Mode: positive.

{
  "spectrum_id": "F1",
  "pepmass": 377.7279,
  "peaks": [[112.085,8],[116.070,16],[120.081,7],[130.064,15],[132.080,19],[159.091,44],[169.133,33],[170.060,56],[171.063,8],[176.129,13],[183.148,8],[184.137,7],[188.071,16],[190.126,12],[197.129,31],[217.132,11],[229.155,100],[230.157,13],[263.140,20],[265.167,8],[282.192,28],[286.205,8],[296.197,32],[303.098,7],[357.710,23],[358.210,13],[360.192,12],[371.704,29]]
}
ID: Fragments with one fitting formula: 116.070 C5H10NO2+. RT 6.0 min.

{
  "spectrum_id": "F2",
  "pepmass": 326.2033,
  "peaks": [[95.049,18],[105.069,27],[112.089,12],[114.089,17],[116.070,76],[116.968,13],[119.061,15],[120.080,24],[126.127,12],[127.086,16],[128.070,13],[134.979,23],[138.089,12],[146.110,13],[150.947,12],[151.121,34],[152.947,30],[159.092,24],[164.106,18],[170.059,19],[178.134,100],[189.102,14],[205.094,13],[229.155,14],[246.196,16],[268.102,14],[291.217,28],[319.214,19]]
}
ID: Best ion formula, uncertain: C16H28N3O4+. This scan alone may not settle the call. Estimated probability 0.74. RT 6.1 min.
Fragment ions: 95.049 C6H7O+; 105.069 C8H9+; 114.089 C6H12NO+; 116.070 C5H10NO2+; 119.061 C7H7N2+; 120.080 C8H10N+; 126.127 C8H16N+; 127.086 C6H11N2O+; 128.070 C6H10NO2+; 138.089 C8H12NO+; 151.121 C9H15N2+; 159.092 C10H11N2+; 164.106 C10H14NO+; 170.059 C11H8NO+; 229.155 C11H21N2O3+ (C5H7NO lost); 246.196 C15H24N3+ (CH4O4 lost)

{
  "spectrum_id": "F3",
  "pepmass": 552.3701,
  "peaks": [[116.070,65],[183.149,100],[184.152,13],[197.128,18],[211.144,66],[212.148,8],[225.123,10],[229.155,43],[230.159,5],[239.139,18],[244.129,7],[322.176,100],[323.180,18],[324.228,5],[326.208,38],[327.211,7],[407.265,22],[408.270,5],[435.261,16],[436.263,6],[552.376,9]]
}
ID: C28H50N5O6+; most likely C28H49N5O6 as [M+H]+. No structure assigned. This scan alone may not settle the call. Estimated probability 0.86. RT 6.1 min.
Fragment ions: 116.070 C5H10NO2+; 183.149 C10H19N2O+; 197.128 C10H17N2O2+; 211.144 C11H19N2O2+; 225.123 C11H17N2O3+; 322.176 C16H24N3O4+; 324.228 C17H30N3O3+; 326.208 C16H28N3O4+; 552.376 C28H50N5O6+ precursor
Chance of each structure for C28H49N5O6 [M+H]+: CCC(C)C(N)C(=O)N1CCCC1C(=O)NC(C(=O)N1CCCC1C(=O)NC(C(=O)O)C(C)CC)C(C)CC (in silico), p=0.08; CC(C)CC(N)C(=O)N1CCCC1C(=O)NC(CC(C)C)C(=O)N1CCCC1C(=O)NC(CC(C)C)C(=O)O, p=0.03; other, p=0.89

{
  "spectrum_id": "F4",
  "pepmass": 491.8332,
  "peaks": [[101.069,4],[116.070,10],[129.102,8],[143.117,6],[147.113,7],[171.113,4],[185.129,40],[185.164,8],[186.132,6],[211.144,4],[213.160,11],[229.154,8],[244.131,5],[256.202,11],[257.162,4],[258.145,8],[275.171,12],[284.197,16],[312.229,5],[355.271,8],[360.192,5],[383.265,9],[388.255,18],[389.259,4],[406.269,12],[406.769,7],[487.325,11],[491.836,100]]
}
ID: Fragments with one fitting formula: 116.070 C5H10NO2+, 101.069 C4H9N2O+. RT 6.1 min.

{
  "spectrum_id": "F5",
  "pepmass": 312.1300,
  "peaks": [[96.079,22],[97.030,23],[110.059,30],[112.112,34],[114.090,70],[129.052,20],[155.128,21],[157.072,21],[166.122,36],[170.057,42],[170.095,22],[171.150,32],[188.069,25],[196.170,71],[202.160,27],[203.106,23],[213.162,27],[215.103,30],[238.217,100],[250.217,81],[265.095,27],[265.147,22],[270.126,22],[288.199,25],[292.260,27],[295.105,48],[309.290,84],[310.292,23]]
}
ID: Best ion formula, uncertain: C17H18N3O3+. This scan alone may not settle the call. RT 6.2 min.

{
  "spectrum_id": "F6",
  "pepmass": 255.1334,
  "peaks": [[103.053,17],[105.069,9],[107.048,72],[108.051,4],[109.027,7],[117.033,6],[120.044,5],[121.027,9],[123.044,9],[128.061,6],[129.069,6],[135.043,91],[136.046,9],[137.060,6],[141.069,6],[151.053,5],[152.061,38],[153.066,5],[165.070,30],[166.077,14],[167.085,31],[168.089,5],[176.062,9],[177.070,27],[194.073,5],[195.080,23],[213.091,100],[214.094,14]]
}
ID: Candidate ion formulas, none certain: C17H19O2+, score 0.40. RT 6.3 min.

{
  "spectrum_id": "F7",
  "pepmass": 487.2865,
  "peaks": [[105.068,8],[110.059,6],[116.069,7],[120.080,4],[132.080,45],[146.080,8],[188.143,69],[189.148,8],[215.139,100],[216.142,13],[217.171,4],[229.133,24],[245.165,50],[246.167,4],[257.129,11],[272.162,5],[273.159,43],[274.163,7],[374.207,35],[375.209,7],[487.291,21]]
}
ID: C26H39N4O5+; most likely C26H38N4O5 as [M+H]+. No structure assigned. Estimated probability 0.77. RT 6.5 min.
Fragment ions: 105.068 C8H9+; 110.059 C6H8NO+; 116.069 C5H10NO2+; 120.080 C8H10N+; 132.080 C9H10N+; 146.080 C6H12NO3+; 188.143 C13H18N+; 215.139 C10H19N2O3+; 217.171 C14H21N2+; 229.133 C14H17N2O+; 245.165 C15H21N2O+; 273.159 C16H21N2O2+; 487.291 C26H39N4O5+ precursor

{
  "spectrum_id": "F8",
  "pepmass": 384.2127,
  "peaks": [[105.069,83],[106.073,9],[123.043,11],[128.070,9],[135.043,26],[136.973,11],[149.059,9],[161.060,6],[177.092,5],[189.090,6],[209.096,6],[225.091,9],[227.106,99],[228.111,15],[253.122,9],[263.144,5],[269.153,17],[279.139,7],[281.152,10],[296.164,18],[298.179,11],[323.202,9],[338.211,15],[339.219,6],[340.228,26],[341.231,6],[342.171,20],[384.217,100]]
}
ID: Likely metal adduct ion. Estimated probability 0.61. RT 6.7 min.

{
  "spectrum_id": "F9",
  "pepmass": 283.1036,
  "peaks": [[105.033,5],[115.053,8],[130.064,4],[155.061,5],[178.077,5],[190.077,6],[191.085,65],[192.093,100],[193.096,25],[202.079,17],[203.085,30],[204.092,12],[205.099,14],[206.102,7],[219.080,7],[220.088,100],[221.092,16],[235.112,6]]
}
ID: Reads as calcium adduct ion (CaC13H23O2S+). Estimated probability 0.59. RT 6.7 min.

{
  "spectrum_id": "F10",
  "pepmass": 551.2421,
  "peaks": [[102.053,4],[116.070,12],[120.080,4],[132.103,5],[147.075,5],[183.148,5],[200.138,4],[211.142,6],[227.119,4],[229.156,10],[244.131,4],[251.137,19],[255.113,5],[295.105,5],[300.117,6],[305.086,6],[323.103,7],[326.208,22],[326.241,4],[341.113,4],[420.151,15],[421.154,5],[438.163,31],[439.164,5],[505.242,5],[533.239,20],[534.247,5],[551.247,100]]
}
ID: Fragments with one fitting formula: 132.103 C6H14NO2+, 116.070 C5H10NO2+, 102.053 C4H8NO2+. RT 6.7 min.

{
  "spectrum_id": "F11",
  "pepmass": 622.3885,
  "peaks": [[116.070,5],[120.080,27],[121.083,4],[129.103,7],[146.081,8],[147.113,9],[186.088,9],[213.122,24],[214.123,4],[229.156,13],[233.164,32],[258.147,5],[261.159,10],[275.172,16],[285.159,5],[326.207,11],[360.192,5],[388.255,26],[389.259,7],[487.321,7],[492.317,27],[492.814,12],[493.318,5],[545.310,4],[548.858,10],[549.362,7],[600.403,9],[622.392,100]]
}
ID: Fragments with one fitting formula: 129.103 C6H13N2O+, 116.070 C5H10NO2+. RT 6.9 min.

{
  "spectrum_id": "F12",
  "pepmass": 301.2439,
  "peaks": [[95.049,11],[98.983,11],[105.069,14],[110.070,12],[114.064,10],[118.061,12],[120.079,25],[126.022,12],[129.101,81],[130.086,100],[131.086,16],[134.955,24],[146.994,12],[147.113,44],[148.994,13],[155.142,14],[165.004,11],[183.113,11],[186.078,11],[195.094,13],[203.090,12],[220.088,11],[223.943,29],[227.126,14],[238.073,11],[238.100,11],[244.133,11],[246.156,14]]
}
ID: [M+H]+ of C16H32N2O3; a weak lead is Lys-C10:0, CCCCCCCCCC(=O)NC(CCCCN)C(=O)O or something close to it. This scan alone may not settle the call. Estimated probability 0.57. RT 6.9 min.
Fragment ions: 95.049 C6H7O+; 105.069 C8H9+; 120.079 C8H10N+; 129.101 C6H13N2O+; 130.086 C6H12NO2+; 131.086 C10H11+; 147.113 C6H15N2O2+; 155.142 C10H19O+
Chance of each structure for C16H32N2O3 [M+H]+: Lys-C10:0, CCCCCCCCCC(=O)NC(CCCCN)C(=O)O, p=0.41; other, p=0.59

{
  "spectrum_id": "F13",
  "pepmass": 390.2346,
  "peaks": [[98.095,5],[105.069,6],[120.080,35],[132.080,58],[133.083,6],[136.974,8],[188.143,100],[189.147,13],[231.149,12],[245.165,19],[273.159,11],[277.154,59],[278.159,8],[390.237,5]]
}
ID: Best ion formula, uncertain: C21H32N3O4+. Estimated probability 0.78. RT 6.9 min.
Fragment ions: 98.095 C6H12N+; 105.069 C8H9+; 120.080 C8H10N+; 132.080 C9H10N+; 188.143 C13H18N+; 231.149 C14H19N2O+; 245.165 C15H21N2O+; 273.159 C16H21N2O2+; 390.237 C21H32N3O4+ precursor

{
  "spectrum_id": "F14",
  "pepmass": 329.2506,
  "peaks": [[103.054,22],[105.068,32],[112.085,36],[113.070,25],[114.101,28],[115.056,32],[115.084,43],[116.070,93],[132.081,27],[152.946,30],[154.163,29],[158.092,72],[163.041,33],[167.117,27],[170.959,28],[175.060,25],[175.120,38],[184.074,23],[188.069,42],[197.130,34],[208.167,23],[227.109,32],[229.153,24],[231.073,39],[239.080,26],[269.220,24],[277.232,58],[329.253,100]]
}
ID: Best ion formula, uncertain: C16H33N4O3+. This scan alone may not settle the call. Estimated probability 0.82. RT 7.0 min.
Fragment ions: 103.054 C8H7+; 105.068 C8H9+; 112.085 C5H10N3+; 113.070 C5H9N2O+; 114.101 C5H12N3+; 115.084 C5H11N2O+; 116.070 C5H10NO2+; 132.081 C9H10N+; 158.092 C6H12N3O2+; 167.117 C9H15N2O+; 175.120 C11H15N2+; 197.130 C10H17N2O2+; 208.167 C13H22NO+; 229.153 C11H21N2O3+; 269.220 C15H29N2O2+ (CH4N2O lost); 329.253 C16H33N4O3+ precursor
Chance of each structure for C16H32N4O3 [M+H]+: C10:0 N-Acyl Arginine, CCCCCCCCCC(=O)NC(CCCNC(=N)N)C(=O)O (in silico), p=0.08; other, p=0.92

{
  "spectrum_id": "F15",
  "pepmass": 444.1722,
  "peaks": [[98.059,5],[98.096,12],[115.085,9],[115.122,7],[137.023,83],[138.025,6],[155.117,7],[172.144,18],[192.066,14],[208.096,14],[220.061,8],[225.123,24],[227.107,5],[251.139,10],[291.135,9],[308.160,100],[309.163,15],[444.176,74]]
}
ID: Likely Photobactin, CC1OC(c2cccc(O)c2O)=NC1C(=O)NCCCCNC(=O)c1cccc(O)c1O (C22H25N3O7, [M+H]+). Class: Benzene and substituted derivatives. Estimated probability 0.76. RT 7.0 min.
Fragment ions: 98.059 C5H8NO+; 98.096 C6H12N+; 115.085 C5H11N2O+; 115.122 C6H15N2+; 137.023 C7H5O3+ (*C(=O)c1cccc(O)c1O); 155.117 C8H15N2O+; 172.144 C8H18N3O+; 192.066 C10H10NO3+; 208.096 C11H14NO3+ (*CCCCNC(=O)c1cccc(O)c1O); 220.061 C11H10NO4+ (*C(=O)C1N=C(c2cccc(O)c2O)OC1C); 225.123 C11H17N2O3+ (*NCCCCNC(=O)c1cccc(O)c1O); 227.107 C15H15O2+; 444.176 C22H26N3O7+ precursor
Chance of each structure for C22H25N3O7 [M+H]+: Photobactin, CC1OC(c2cccc(O)c2O)=NC1C(=O)NCCCCNC(=O)c1cccc(O)c1O, p=0.76; other, p=0.24

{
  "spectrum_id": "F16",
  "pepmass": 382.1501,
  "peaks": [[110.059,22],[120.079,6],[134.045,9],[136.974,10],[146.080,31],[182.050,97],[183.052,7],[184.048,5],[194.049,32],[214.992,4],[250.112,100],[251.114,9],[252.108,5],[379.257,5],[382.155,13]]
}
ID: Best ion formula, uncertain: C16H24N5O4S+. Estimated probability 0.73. RT 7.0 min.
Fragment ions: 110.059 C6H8NO+; 120.079 C8H10N+; 146.080 C6H12NO3+; 250.112 C11H16N5S+; 252.108 C10H14N5O3+; 382.155 C16H24N5O4S+ precursor
Chance of each structure for C16H23N5O4S [M+H]+: CSc1nc(NCC=C(C)C)c2ncn(C3OC(CO)C(O)C3O)c2n1, p=0.23; C=C(C)CCNc1nc(SC)nc2c1ncn2C1OC(CO)C(O)C1O, p=0.14; CSc1nc(NC=CC(C)C)c2ncn(C3OC(CO)C(O)C3O)c2n1, p=0.03; other, p=0.60

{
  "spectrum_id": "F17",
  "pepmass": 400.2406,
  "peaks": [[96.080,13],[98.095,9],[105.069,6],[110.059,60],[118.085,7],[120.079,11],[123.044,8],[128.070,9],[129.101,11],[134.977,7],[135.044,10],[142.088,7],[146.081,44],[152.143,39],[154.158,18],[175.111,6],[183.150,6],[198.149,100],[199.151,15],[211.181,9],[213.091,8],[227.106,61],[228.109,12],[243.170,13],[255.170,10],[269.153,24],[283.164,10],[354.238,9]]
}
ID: Fragments with one fitting formula: 154.158 C10H20N+, 118.085 C5H12NO2+, 98.095 C6H12N+. RT 7.1 min.

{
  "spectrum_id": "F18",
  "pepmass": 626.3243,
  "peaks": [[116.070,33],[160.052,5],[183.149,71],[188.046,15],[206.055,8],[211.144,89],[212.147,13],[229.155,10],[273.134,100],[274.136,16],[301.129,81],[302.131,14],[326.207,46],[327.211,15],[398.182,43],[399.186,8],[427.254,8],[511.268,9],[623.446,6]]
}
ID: C31H44N7O7+; most likely C31H43N7O7 as [M+H]+. No structure assigned. Estimated probability 0.82. RT 7.2 min.
Fragment ions: 116.070 C5H10NO2+; 183.149 C10H19N2O+; 206.055 C9H8N3O3+; 211.144 C11H19N2O2+; 398.182 C20H24N5O4+

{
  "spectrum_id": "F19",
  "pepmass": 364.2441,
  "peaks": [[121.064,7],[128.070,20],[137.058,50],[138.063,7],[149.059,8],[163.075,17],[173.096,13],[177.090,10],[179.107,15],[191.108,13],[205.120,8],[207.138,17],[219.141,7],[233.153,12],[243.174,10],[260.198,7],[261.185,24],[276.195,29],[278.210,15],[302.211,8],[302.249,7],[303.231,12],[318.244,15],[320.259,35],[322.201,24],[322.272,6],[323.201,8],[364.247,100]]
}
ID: Best ion formula, uncertain: C21H34NO4+. Estimated probability 0.63. RT 7.5 min.
Fragment ions: 121.064 C8H9O+; 128.070 C6H10NO2+; 137.058 C8H9O2+; 149.059 C9H9O2+; 163.075 C10H11O2+; 173.096 C12H13O+; 177.090 C11H13O2+; 179.107 C11H15O2+; 205.120 C13H17O2+; 207.138 C13H19O2+; 233.153 C15H21O2+; 243.174 C17H23O+; 260.198 C17H26NO+; 261.185 C17H25O2+; 276.195 C17H26NO2+ (C4H8O2 lost); 278.210 C17H28NO2+ (C4H6O2 lost); 302.211 C19H28NO2+ (C2H6O2 lost); 302.249 C20H32NO+ (CH2O3 lost); 303.231 C20H31O2+ (CH3NO2 lost); 318.244 C20H32NO2+ (CH2O2 lost); 320.259 C20H34NO2+ (CO2 lost); 322.201 C18H28NO4+ (C3H6 lost); 364.247 C21H34NO4+ precursor

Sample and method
Organism: Photorhabdus or Xenorhabdus
MS platform: impact
Preparation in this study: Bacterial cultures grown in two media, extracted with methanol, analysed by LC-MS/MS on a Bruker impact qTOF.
Method: Bruker impact qTOF LC-MS/MS
Material: bacterial culture extract
Extract: methanol
Data set: PhotoXeno Thai screen
Keywords: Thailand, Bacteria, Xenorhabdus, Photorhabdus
